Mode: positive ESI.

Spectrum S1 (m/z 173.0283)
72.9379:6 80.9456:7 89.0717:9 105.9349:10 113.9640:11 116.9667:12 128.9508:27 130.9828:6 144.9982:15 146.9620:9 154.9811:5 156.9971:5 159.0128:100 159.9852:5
Likely inorganic or metal-containing ion. Estimated probability 0.80. RT 29.0 min. Energy setting: 30.

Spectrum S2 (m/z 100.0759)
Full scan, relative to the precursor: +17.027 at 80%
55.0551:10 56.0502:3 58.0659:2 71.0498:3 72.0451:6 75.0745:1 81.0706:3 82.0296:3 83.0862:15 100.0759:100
Best ion formula, uncertain: C5H10NO+. Estimated probability 0.85. RT 28.9 min. Energy setting: 30.
Peak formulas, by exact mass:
  55.0551 C4H7+
  56.0502 C3H6N+
  58.0659 C3H8N+
  71.0498 C4H7O+
  72.0451 C3H6NO+
  100.0759 precursor

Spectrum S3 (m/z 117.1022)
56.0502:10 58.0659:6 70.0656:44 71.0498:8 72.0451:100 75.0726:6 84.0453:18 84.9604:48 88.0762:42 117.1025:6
Likely formula C5H12N2O ([M+H]+, ion C5H13N2O+). Estimated probability 0.90. The spectrum may be mixed. RT 29.0 min. Energy setting: 30.
Peak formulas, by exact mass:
  56.0502 C3H6N+
  58.0659 C3H8N+
  70.0656 C4H8N+
  71.0498 C4H7O+
  72.0451 C3H6NO+
  88.0762 C4H10NO+
  117.1025 precursor
Candidates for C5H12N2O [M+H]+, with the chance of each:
  Tetramethylurea, CN(C)C(=O)N(C)C: 56%
  none of these: 44%

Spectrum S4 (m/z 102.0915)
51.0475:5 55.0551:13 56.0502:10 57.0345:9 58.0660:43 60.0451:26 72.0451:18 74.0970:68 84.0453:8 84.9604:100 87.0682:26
Best ion formula, uncertain: C5H12NO+. Estimated probability 0.84. RT 29.0 min. Energy setting: 30.
Peak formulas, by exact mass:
  55.0551 C4H7+
  56.0502 C3H6N+
  57.0345 C3H5O+
  58.0660 C3H8N+
  60.0451 C2H6NO+
  72.0451 C3H6NO+
  74.0970 C4H12N+

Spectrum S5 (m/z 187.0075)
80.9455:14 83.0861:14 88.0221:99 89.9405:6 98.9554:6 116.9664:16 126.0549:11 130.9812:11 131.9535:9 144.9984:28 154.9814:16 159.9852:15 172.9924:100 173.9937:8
Unassigned. The spectrum may be mixed. RT 28.9 min. Energy setting: 30.

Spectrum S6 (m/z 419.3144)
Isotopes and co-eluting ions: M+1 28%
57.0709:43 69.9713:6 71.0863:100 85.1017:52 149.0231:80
Fragments with one fitting formula: 85.1017 C6H13+, 71.0863 C5H11+. RT 29.0 min. Energy setting: 30.

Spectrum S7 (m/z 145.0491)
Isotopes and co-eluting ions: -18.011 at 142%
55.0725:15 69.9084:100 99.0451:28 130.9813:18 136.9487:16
The ion is C6H9O4+. May be an in-source fragment. Much of the strong signal is not assigned to this ion. RT 29.0 min. Energy setting: 30.

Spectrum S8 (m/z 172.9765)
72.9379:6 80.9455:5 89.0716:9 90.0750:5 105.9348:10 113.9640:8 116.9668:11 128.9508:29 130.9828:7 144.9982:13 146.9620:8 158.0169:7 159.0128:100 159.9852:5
Likely inorganic or metal-containing ion. Estimated probability 0.80. RT 28.9 min. Energy setting: 30.

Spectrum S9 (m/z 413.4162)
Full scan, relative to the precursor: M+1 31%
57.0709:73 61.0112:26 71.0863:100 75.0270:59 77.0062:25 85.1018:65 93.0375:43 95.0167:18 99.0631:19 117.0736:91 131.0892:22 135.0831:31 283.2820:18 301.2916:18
Fragments with one fitting formula: 85.1018 C6H13+, 71.0863 C5H11+. RT 29.0 min. Energy setting: 30.

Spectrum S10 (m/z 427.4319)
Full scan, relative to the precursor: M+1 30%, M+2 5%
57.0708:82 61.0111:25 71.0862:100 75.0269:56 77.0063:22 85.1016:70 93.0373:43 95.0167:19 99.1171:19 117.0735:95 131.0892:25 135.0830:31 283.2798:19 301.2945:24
Fragments with one fitting formula: 99.1171 C7H15+, 85.1016 C6H13+, 71.0862 C5H11+. RT 29.0 min. Energy setting: 30.

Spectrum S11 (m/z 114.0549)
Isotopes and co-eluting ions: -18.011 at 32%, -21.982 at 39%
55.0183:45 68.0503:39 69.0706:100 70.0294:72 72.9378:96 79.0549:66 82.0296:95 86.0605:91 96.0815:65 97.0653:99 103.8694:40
Best ion formula, uncertain: C5H8NO2+. RT 29.0 min. Energy setting: 30.

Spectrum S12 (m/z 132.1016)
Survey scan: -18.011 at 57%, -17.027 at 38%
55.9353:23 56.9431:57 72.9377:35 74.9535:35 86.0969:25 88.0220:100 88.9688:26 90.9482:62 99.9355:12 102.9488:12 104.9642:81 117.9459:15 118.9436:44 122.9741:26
The ion is C6H14NO2+. Much of the strong signal is not assigned to this ion. RT 29.0 min. Energy setting: 30.

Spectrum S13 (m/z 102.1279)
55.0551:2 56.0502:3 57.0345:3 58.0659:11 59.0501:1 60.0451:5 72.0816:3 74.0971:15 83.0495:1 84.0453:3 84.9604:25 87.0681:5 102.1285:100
Best ion formula, uncertain: C6H16N+. RT 29.0 min. Energy setting: 30.

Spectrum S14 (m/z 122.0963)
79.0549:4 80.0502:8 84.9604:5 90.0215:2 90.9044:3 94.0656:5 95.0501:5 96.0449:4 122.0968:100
The ion is C8H12N+. RT 29.0 min. Energy setting: 30.

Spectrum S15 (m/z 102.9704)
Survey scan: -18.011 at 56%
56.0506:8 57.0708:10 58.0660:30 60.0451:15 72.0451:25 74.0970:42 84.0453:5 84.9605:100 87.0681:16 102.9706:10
Mass differences fit H2O to 84.9605. RT 29.0 min. Energy setting: 30.

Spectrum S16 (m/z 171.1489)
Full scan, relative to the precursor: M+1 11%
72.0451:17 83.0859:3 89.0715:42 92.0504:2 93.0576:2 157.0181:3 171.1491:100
[M+H]+ of C9H18N2O; best candidate, uncertain: 3-Cyclohexyl-1,1-dimethylurea, CN(C)C(=O)NC1CCCCC1. Estimated probability 0.65. RT 29.0 min. Energy setting: 30.
Peak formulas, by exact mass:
  72.0451 C3H6NO+
  83.0859 C6H11+
  89.0715 C3H9N2O+
  92.0504 C6H6N+
  171.1491 precursor
Candidates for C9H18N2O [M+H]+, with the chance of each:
  3-Cyclohexyl-1,1-dimethylurea, CN(C)C(=O)NC1CCCCC1: 65%
  none of these: 35%

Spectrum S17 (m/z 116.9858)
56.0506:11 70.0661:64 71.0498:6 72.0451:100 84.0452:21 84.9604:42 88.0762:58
Mass differences fit CH4O to 84.9604. RT 29.0 min. Energy setting: 30.

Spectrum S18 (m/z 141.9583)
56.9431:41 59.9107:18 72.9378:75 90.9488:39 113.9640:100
Likely inorganic or metal-containing ion. Estimated probability 0.65. RT 29.0 min. Energy setting: 30.

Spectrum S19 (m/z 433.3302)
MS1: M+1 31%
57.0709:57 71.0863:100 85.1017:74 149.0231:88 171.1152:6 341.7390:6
Likely formula C27H44O4 ([M+H]+, ion C27H45O4+). Likely class: Benzene and substituted derivatives. Estimated probability 0.92. RT 29.0 min. Energy setting: 30.
Peak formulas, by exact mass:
  57.0709 C4H9+
  71.0863 C5H11+
  85.1017 C6H13+
  149.0231 C8H5O3+
Candidates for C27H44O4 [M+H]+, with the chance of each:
  CC(C)CCCCCCCOC(=O)c1ccccc1C(=O)OCCCCCCC(C)C: 14%
  2-O-decyl 1-O-nonyl benzene-1,2-dicarboxylate, CCCCCCCCCCOC(=O)c1ccccc1C(=O)OCCCCCCCCC: 9%
  none of these: 77%

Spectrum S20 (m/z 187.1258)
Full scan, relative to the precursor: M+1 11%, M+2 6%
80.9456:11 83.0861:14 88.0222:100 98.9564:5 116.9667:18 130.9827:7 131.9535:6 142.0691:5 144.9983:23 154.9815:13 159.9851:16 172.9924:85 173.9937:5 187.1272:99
Likely formula C9H18N2S ([M+H]+, ion C9H19N2S+). RT 29.0 min. Energy setting: 30.

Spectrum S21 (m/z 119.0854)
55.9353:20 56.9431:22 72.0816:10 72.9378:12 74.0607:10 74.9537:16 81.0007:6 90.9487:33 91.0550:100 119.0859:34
The ion is C9H11+. May be an in-source fragment. The spectrum may be mixed. RT 29.0 min. Energy setting: 30.

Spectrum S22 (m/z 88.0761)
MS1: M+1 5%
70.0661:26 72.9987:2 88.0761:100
The ion is C4H10NO+. Estimated probability 0.92. RT 29.0 min. Energy setting: 30.
Peak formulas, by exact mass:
  70.0661 C4H8N+
  88.0761 precursor
Candidates, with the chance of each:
  Diethanolamine, OCCNCCO as [M+H-H2O]+: 28%
  1,2-dimethylaziridin-2-ol, CN1CC1(C)O as [M+H]+: 5%
  2-(1-Aziridinyl)ethanol, OCCN1CC1 as [M+H]+: 4%
  none of these: 63%

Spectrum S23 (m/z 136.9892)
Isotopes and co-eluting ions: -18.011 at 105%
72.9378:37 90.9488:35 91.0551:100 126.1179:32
Likely inorganic or metal-containing ion. A better scan would help confirm this. Estimated probability 0.78. RT 29.0 min. Energy setting: 30.

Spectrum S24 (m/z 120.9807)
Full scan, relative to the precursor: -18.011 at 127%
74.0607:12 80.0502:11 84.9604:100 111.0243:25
Likely inorganic or metal-containing ion. A better scan would help confirm this. Estimated probability 0.78. RT 29.0 min. Energy setting: 30.

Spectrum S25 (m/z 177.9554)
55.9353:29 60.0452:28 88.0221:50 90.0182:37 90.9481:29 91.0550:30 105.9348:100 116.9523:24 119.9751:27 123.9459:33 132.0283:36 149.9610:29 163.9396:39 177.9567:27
Likely inorganic or metal-containing ion. Estimated probability 0.80. RT 28.9 min. Energy setting: 30.

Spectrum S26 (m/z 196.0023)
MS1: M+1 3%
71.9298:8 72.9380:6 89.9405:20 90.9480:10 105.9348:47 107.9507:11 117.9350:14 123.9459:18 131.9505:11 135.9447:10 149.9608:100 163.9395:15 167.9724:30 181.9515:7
Likely inorganic or metal-containing ion. Estimated probability 0.80. RT 29.0 min. Energy setting: 30.

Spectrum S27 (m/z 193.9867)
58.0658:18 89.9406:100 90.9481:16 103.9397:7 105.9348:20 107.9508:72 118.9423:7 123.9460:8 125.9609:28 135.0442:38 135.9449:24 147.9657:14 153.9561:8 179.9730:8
Likely inorganic or metal-containing ion. Estimated probability 0.80. RT 29.0 min. Energy setting: 30.

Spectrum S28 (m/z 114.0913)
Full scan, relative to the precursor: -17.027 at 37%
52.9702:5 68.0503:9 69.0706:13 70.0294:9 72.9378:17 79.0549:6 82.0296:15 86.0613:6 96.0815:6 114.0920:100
The ion is C6H12NO+. Estimated probability 1.00. RT 28.9 min. Energy setting: 30.
Peak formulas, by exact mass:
  68.0503 C4H6N+
  69.0706 C5H9+
  70.0294 C3H4NO+
  79.0549 C6H7+
  86.0613 C4H8NO+
  96.0815 C6H10N+
  114.0920 precursor

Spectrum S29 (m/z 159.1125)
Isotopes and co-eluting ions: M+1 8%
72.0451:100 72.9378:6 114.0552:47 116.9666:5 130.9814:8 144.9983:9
Tentatively N,N-dimethylmorpholine-4-carboxamide, CN(C)C(=O)N1CCOCC1 or a related isomer (C7H14N2O2, [M+H]+). Estimated probability 0.51. RT 28.9 min. Energy setting: 30.
Peak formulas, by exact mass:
  72.0451 C3H6NO+
  114.0552 C5H8NO2+
Candidates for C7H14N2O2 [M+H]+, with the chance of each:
  N,N-dimethylmorpholine-4-carboxamide, CN(C)C(=O)N1CCOCC1: 48%
  none of these: 52%

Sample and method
Source: Homo sapiens
Instrument: Agilent 6545 QTOF
Extract: 80% methanol
Material: breast cancer cells
Genotype: KDM2B knockdown (shKDM2B)
Strain: MDA-MB-231
This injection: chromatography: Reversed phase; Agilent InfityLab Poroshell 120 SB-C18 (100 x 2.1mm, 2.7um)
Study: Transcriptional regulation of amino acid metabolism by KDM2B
